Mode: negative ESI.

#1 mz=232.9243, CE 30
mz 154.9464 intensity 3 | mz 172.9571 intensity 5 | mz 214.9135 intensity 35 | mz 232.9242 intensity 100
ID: Likely inorganic or metal-containing ion. Confidence 0.80. RT 0.6 min.

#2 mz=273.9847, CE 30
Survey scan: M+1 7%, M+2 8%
mz 96.9591 intensity 15 <HO4S-> | mz 150.0010 intensity 100 <C7H4NOS-> | mz 273.9849 intensity 46 <precursor>
ID: Ion formula probably C9H8NO5S2-. Confidence 0.55. RT 0.6 min.
Chance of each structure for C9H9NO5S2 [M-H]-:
  COC(=O)C1=C(O)c2sccc2S(=O)(=O)N1C 20%
  something else 80%

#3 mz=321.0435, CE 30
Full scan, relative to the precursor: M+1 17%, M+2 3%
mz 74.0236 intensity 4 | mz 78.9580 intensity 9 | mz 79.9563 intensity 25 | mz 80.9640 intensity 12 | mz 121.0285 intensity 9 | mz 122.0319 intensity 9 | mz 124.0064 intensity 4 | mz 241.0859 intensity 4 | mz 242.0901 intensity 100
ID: Ion C15H13O6S-, likely [M-H]- of C15H14O6S; structure open. Some main peaks are unassigned, so the spectrum may be mixed. RT 0.6 min.

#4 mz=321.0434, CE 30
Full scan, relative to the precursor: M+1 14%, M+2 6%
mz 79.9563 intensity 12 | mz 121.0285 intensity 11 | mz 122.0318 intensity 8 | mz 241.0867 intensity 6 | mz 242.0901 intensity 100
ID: Ion C15H13O6S-, likely [M-H]- of C15H14O6S; structure open. Some main peaks are unassigned, so the spectrum may be mixed. RT 0.5 min.

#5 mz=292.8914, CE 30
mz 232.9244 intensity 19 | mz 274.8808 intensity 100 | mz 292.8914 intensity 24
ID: Likely inorganic or metal-containing ion. A better scan would help confirm this. Confidence 0.78. RT 0.6 min.

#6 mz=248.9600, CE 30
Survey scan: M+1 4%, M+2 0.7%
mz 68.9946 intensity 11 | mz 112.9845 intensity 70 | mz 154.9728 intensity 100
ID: Likely inorganic or metal-containing ion. Confidence 0.80. RT 0.6 min.

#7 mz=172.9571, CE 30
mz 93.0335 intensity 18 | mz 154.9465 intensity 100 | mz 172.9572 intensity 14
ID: Likely inorganic or metal-containing ion. Confidence 0.80. RT 0.6 min.

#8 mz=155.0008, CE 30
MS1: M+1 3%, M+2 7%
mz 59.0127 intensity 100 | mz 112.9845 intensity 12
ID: Candidate ion formulas, none certain: C3H7O5S- (score 0.62, explains 47%). Top candidate: [M-H]- of C3H8O5S. RT 0.7 min.

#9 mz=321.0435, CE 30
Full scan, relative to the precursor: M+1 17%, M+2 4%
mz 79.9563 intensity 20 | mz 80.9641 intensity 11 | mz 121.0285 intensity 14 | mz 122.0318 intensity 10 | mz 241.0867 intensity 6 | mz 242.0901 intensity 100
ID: Ion C15H13O6S-, likely [M-H]- of C15H14O6S; structure open. Some main peaks are unassigned, so the spectrum may be mixed. RT 0.6 min.

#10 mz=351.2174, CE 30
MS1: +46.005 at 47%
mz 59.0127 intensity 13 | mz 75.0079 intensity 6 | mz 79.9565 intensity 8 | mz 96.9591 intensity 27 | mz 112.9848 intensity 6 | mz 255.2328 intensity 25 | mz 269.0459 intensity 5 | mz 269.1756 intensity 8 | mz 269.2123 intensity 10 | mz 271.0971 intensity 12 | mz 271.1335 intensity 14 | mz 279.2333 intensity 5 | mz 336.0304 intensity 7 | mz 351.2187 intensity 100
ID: No confident match or formula. RT 0.6 min.

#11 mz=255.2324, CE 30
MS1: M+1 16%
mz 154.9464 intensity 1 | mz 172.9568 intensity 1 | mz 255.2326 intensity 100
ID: Ion formula probably C16H31O2-. May be an in-source fragment. RT 0.6 min.

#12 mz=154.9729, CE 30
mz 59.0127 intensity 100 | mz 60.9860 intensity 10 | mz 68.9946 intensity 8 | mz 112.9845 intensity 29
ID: Probably not a sample metabolite as such: salt cluster ion, C2H5O4NaK-. Confidence 0.97. The spectrum may be mixed. RT 0.6 min.

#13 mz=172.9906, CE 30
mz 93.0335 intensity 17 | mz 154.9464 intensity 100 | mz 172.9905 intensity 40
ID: Ion formula C6H5O4S-; adduct and structure open. Some main peaks are unassigned, so the spectrum may be mixed. The spectrum may be mixed. RT 0.6 min.

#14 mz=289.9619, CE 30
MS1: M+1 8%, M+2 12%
mz 96.9591 intensity 5 <HO4S-> | mz 165.9782 intensity 100 <C7H4NS2->
ID: Ion C9H8NO4S3-, likely [M-H]- of C9H9NO4S3; structure open. Confidence 0.87. RT 0.5 min.
Chance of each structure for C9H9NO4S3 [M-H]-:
  O=S(=O)(O)OCCSc1nc2ccccc2s1 (in silico) 21%
  something else 79%

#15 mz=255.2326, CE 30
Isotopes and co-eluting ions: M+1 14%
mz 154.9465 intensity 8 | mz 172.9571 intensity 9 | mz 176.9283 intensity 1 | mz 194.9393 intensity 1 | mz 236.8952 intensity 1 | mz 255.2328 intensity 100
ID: Ion C16H31O2-, likely [M-H]- of C16H32O2; structure open. RT 0.7 min.

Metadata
Source: Mus musculus
Instrument: Thermo Q Exactive HF-X Orbitrap
Preparation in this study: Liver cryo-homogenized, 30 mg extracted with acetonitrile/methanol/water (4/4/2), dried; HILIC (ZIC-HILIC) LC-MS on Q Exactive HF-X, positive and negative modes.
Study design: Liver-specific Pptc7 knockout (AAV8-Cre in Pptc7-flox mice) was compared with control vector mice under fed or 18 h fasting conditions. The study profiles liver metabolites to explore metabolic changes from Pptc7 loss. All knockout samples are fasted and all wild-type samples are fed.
Sample metadata: genotype: wild type; material: Liver; method: HILIC negative mode; extract: acetonitrile/methanol/water 4/4/2; treatment: fed (control)
Dataset: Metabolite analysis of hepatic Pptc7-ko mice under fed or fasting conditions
